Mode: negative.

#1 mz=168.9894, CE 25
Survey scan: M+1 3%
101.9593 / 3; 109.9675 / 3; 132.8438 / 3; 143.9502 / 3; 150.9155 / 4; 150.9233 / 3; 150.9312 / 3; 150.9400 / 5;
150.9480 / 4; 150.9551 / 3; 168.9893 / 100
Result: Reads as inorganic or metal-containing ion. Retention 13.3 min.

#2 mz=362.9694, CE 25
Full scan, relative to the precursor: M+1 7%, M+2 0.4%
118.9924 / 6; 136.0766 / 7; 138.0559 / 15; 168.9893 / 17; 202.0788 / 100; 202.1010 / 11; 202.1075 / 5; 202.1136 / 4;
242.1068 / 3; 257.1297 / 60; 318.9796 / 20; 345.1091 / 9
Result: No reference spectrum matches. Formula: undetermined. Neutral losses: CO2 to 318.9796. Retention 12.7 min.

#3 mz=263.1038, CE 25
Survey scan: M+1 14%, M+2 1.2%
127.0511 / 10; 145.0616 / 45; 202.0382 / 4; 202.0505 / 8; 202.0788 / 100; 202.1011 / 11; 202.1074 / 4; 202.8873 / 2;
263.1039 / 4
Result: Composition C13H15N2O4-; not identified further. Some main peaks are unassigned, so the spectrum may be mixed. Retention 13.2 min.

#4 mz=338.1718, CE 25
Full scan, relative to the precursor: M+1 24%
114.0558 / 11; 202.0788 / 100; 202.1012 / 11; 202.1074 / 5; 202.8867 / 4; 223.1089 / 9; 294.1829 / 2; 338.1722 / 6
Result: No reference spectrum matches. Tentative formulas, best first: C16H24N3O5- (score 0.36, explains 22%). Retention 13.4 min.

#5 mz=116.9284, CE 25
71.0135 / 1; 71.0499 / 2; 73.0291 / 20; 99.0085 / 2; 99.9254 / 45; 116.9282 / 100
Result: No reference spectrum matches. Formula: undetermined. Retention 13.5 min.

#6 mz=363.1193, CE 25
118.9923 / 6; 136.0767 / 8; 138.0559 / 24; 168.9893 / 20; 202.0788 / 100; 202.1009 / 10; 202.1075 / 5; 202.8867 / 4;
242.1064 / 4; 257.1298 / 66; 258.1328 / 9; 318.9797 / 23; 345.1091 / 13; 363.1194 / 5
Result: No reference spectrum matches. Formula: undetermined. The spectrum may be mixed. Retention 12.7 min.

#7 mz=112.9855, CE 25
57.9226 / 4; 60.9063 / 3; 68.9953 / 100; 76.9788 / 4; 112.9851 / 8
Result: Tentatively Trifluoroacetic acid, O=C(O)C(F)(F)F (C2HF3O2, [M-H]-). Likely class: Carboxylic acids and derivatives. Retention 13.4 min.
Possible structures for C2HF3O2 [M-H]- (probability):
Trifluoroacetic acid, O=C(O)C(F)(F)F, p=60%
2,2-difluoro-2-hydroxyacetyl fluoride, O=C(F)C(O)(F)F, p=8%
3,3,4-trifluorodioxetane, FC1OOC1(F)F, p=4%
something else, p=28%
Annotated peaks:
112.9851 precursor
68.9953 CF3- (loss of CO2)

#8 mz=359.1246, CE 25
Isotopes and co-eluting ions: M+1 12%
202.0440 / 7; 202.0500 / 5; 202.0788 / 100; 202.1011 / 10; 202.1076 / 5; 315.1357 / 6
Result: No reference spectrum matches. Tentative formulas, best first: C18H19N2O6- (score 0.71, explains 53%). If right, neutral C18H20N2O6, [M-H]-. Retention 13.4 min.

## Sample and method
Source: Homo sapiens
MS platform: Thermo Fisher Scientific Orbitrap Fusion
Extract: methanol
Clinical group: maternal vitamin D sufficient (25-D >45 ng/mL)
Material: infant stool
This injection: chromatography: Reversed phase; Phenomenex Luna C18 (100 mm x 1 mm, 3-micron, 100 angstrom Pore); sample source: Infant Stool MS Ionization; vitamin d status: High
Study: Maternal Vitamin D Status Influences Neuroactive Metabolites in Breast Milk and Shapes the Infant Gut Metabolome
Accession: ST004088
